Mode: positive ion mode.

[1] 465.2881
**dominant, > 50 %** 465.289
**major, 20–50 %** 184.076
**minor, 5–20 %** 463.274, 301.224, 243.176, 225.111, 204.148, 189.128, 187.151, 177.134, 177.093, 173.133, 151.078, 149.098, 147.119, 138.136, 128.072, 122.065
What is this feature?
Ranked ion formulas (unconfirmed): C27H37N4O3+, score 0.44. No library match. Retention time: 8.2 min.

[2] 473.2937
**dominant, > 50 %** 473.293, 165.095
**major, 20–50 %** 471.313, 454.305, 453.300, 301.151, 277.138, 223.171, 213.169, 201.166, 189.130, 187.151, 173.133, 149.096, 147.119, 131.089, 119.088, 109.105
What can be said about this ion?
Ion formula probably C26H42NaO6+. A better scan would help confirm this. Retention time: 8.2 min.

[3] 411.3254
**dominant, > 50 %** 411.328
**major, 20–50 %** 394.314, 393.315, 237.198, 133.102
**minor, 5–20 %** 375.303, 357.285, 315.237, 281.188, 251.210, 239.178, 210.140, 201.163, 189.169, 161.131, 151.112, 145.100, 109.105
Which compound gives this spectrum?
Likely formula C23H42N2O4 ([M+H]+, ion C23H43N2O4+). A better scan would help confirm this. (p = 0.72). Retention time: 8.2 min.
Peak formulas, by exact mass: 133.102: C10H13+; 145.100: C11H13+; 151.112: C10H15O+; 161.131: C7H17N2O2+; 237.198: C14H25N2O+; 239.178: C13H23N2O2+; 281.188: C15H25N2O3+; 315.237: C21H31O2+; 375.303: C23H39N2O2+; 393.315: C23H41N2O3+; 411.328: C23H43N2O4+ (precursor)

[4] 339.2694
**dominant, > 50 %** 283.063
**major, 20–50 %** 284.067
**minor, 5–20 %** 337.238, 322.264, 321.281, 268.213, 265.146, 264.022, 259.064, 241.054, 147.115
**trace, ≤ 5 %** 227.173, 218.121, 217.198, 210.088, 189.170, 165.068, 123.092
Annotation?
Ion formula probably C24H35O+. A better scan would help confirm this. Some main peaks are unassigned, so the spectrum may be mixed. Retention time: 8.2 min.

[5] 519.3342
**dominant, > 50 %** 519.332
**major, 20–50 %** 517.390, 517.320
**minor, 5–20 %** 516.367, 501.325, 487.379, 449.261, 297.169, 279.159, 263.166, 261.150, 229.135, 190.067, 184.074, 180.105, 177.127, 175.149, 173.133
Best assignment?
Neutral losses: H2O to 501.325. No formula scored well. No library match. Retention time: 8.2 min.

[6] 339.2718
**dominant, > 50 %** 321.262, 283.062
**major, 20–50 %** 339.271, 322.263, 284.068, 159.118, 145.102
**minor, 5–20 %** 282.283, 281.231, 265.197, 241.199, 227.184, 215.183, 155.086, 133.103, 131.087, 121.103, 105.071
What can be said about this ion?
Ion formula probably C24H35O+. A better scan would help confirm this. (p = 0.75). Retention time: 8.3 min.
Peak formulas, by exact mass: 105.071: C8H9+; 121.103: C9H13+; 131.087: C10H11+; 133.103: C10H13+; 145.102: C11H13+; 155.086: C12H11+; 159.118: C12H15+; 215.183: C16H23+; 241.199: C18H25+; 265.197: C20H25+; 281.231: C21H29+; 321.262: C24H33+; 339.271: C24H35O+ (precursor)

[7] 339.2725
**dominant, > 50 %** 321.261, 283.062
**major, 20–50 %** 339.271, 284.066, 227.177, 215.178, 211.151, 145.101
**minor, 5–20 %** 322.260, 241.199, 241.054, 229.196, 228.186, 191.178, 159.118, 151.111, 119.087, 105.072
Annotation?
Ion formula probably C24H35O+. A better scan would help confirm this. Retention time: 8.3 min.

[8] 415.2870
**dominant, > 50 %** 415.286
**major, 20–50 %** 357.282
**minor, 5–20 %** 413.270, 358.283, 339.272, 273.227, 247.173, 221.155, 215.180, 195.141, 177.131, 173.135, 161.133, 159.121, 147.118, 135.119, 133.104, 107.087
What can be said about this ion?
Tentatively ChenoDeoxyCholic acid, CC(CCC(=O)O)C1CCC2C3C(O)CC4CC(O)CCC4(C)C3CCC12C or a related isomer (C24H40O4, [M+Na]+). Likely class: Steroids and steroid derivatives. (p = 0.56). Retention time: 8.3 min.
Peak formulas, by exact mass: 107.087: C8H11+; 133.104: C10H13+; 135.119: C10H15+; 147.118: C11H15+; 161.133: C12H17+; 173.135: C13H17+; 195.141: C12H19O2+; 247.173: C16H23O2+; 339.272: C24H35O+; 415.286: C24H40NaO4+ (precursor)

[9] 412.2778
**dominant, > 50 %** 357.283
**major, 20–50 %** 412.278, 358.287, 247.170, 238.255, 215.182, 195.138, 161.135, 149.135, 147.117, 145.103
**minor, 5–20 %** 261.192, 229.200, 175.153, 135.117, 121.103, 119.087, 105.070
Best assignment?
By mass alone: 149.135 C11H17+, 121.103 C9H13+. No formula scored well. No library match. Retention time: 8.4 min.

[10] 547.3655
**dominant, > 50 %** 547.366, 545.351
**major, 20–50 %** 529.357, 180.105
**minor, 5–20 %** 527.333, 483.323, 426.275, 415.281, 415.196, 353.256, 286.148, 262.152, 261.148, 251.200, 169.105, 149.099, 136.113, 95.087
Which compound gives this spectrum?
Neutral losses: H2O to 529.357. By mass alone: 95.087 C7H11+. Ranked ion formulas (unconfirmed): C27H51N2O9+, score 0.12; C28H55N2O4S2+, score 0.10. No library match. Retention time: 8.4 min.

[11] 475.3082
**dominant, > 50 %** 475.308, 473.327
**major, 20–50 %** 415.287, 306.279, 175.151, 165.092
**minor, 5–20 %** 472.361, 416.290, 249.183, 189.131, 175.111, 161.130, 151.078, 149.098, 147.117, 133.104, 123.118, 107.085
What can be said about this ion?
Ion formula probably C28H43O6+. (p = 0.68). Retention time: 8.5 min.
Structure candidates for C28H42O6 [M+H]+, most likely first: Ambruticin, CCC1OC(C(C)=CC(C)C=CC2C(C)C2C=CC2OC(CC(=O)O)CC(O)C2O)CC=C1C: 0.46; something else: 0.54
Peak formulas, by exact mass: 107.085: C8H11+; 123.118: C9H15+; 133.104: C10H13+; 147.117: C11H15+; 149.098: C10H13O+; 151.078: C9H11O2+; 165.092: C10H13O2+; 175.111: C12H15O+; 175.151: C13H19+; 415.287: C26H39O4+; 475.308: C28H43O6+ (precursor)

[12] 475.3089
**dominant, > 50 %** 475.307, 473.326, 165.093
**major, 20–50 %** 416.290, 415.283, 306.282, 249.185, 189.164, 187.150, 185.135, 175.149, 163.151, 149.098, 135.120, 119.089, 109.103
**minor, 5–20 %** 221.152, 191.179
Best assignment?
Ion formula probably C28H43O6+. (p = 0.84). Retention time: 8.6 min.
Structure candidates for C28H42O6 [M+H]+, most likely first: Ambruticin, CCC1OC(C(C)=CC(C)C=CC2C(C)C2C=CC2OC(CC(=O)O)CC(O)C2O)CC=C1C: 0.46; something else: 0.54
Peak formulas, by exact mass: 109.103: C8H13+; 149.098: C10H13O+; 163.151: C12H19+; 165.093: C10H13O2+; 175.149: C13H19+; 185.135: C14H17+; 187.150: C14H19+; 189.164: C14H21+; 191.179: C14H23+; 249.185: C16H25O2+; 415.283: C26H39O4+; 475.307: C28H43O6+ (precursor)

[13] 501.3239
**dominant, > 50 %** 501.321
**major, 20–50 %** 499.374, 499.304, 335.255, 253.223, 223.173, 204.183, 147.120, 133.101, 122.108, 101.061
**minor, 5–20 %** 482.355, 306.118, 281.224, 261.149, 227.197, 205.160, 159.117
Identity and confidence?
Ion formula probably C30H45O6+. Retention time: 8.6 min.

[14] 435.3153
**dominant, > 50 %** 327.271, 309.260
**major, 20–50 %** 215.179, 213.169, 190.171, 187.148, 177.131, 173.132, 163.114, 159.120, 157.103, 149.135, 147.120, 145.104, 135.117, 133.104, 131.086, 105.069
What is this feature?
Ion formula probably C26H43O5+. (p = 0.53). Retention time: 8.6 min.
Peak formulas, by exact mass: 105.069: C8H9+; 131.086: C10H11+; 133.104: C10H13+; 135.117: C10H15+; 145.104: C11H13+; 149.135: C11H17+; 157.103: C12H13+; 163.114: C11H15O+; 173.132: C13H17+; 187.148: C14H19+; 215.179: C16H23+; 309.260: C23H33+; 327.271: C23H35O+

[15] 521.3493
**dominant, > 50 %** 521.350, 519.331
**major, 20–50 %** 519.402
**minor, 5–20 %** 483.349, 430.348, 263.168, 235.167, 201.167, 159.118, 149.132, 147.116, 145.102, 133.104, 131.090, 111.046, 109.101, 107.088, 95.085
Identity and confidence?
Ion formula probably C30H49O7+. Retention time: 8.6 min.

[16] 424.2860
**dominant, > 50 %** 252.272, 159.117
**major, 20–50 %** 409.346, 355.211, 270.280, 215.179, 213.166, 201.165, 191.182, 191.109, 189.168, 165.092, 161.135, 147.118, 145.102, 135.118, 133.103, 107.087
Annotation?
By mass alone: 135.118 C10H15+. Ranked ion formulas (unconfirmed): C27H38NO3+, score 0.49; C20H43NO6P+, score 0.30. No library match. Retention time: 8.7 min.

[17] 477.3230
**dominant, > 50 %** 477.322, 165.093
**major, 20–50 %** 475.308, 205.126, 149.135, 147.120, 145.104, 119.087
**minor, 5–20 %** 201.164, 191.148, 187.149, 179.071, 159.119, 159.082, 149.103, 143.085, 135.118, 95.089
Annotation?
Ion formula probably C28H45O6+. (p = 0.53). Retention time: 8.8 min.
Peak formulas, by exact mass: 119.087: C9H11+; 135.118: C10H15+; 143.085: C11H11+; 145.104: C11H13+; 147.120: C11H15+; 159.082: C11H11O+; 159.119: C12H15+; 165.093: C10H13O2+; 179.071: C10H11O3+; 187.149: C14H19+; 201.164: C15H21+; 205.126: C13H17O2+; 477.322: C28H45O6+ (precursor)

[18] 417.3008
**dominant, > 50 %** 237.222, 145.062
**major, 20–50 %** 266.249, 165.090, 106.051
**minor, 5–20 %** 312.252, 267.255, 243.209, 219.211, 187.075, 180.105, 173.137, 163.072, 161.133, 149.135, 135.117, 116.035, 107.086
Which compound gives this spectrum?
By mass alone: 149.135 C11H17+. Ranked ion formulas (unconfirmed): C21H41N2O6+, score 0.44. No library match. Retention time: 8.8 min.

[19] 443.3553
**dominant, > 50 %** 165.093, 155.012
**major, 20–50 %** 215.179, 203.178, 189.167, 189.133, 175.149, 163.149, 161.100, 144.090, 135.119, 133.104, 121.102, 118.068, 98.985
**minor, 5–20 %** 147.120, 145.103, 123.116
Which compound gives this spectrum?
Ion formula probably C29H47O3+. Retention time: 8.8 min.

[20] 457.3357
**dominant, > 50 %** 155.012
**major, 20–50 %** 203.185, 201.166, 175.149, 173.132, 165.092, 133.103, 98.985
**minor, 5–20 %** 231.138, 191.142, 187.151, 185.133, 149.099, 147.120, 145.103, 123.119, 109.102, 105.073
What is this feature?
The ion is C29H45O4+. A better scan would help confirm this. (p = 0.93). Retention time: 9.0 min.
Structure candidates for C29H44O4 [M+H]+, most likely first: CC(=CCCC(C)=CCCC1(C)CCc2c(C)c(O)c(C)c(C)c2O1)CCC=C(CO)CO: 0.11; something else: 0.89
Peak formulas, by exact mass: 109.102: C8H13+; 123.119: C9H15+; 133.103: C10H13+; 145.103: C11H13+; 149.099: C10H13O+; 165.092: C10H13O2+; 173.132: C13H17+; 175.149: C13H19+; 185.133: C14H17+; 187.151: C14H19+; 191.142: C13H19O+; 201.166: C15H21+; 231.138: C15H19O2+

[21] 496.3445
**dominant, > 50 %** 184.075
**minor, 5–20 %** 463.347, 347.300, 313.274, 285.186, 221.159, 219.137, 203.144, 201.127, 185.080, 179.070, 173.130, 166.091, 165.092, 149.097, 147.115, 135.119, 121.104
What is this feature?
Ion formula probably C24H51NO7P+. (p = 0.80). Retention time: 9.0 min.
Peak formulas, by exact mass: 121.104: C9H13+; 135.119: C10H15+; 149.097: C10H13O+; 165.092: C10H13O2+; 179.070: C10H11O3+; 201.127: C14H17O+; 203.144: C14H19O+; 219.137: C14H19O2+; 285.186: C12H30O5P+; 313.274: C19H37O3+; 347.300: C23H39O2+

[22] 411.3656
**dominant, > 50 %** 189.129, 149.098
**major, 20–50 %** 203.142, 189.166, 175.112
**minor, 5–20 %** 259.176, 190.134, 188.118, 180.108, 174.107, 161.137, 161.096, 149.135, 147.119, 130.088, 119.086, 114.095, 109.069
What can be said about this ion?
Ion formula probably C29H47O+. (p = 0.55). Retention time: 9.1 min.
Peak formulas, by exact mass: 119.086: C9H11+; 147.119: C11H15+; 149.098: C10H13O+; 149.135: C11H17+; 161.096: C11H13O+; 175.112: C12H15O+; 189.129: C13H17O+; 189.166: C14H21+; 203.142: C14H19O+

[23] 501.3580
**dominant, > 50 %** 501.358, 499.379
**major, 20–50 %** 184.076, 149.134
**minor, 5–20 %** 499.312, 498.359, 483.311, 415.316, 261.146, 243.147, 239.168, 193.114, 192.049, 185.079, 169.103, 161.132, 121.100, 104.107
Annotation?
By mass alone: 149.134 C11H17+, 104.107 C5H14NO+. Often a marker: 104.107 (choline); isomers are possible. No formula scored well. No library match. Retention time: 9.1 min.

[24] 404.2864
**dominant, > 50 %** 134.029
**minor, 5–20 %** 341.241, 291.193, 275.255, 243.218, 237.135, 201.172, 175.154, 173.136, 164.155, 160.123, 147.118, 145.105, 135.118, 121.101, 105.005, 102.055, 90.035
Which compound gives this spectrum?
Ranked ion formulas (unconfirmed): C21H42NO4S+, score 0.55. If right, neutral C21H41NO4S, [M+H]+. Under C21H42NO4S+: fragments: 243.218 C15H31S+, 175.154 C10H23S+, 173.136 C10H21S+, 147.118 C11H15+, 145.105 C8H17S+, 135.118 C10H15+, 134.029 C4H8NO2S+, 121.101 C9H13+, 102.055 C4H8NO2+, 90.035 C6H4N+. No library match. Retention time: 9.1 min.

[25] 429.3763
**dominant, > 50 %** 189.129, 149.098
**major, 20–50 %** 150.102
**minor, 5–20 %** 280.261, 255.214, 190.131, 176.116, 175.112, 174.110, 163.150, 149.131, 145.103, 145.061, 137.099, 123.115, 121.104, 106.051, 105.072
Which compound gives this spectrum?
Ion formula probably C29H49O2+. (p = 0.80). Retention time: 9.2 min.
Peak formulas, by exact mass: 105.072: C8H9+; 121.104: C9H13+; 137.099: C9H13O+; 145.103: C11H13+; 149.098: C10H13O+; 163.150: C12H19+; 175.112: C12H15O+; 189.129: C13H17O+; 255.214: C19H27+

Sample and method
The study covers: Homo sapiens, Rattus norvegicus
Acquired on: maXis
Preparation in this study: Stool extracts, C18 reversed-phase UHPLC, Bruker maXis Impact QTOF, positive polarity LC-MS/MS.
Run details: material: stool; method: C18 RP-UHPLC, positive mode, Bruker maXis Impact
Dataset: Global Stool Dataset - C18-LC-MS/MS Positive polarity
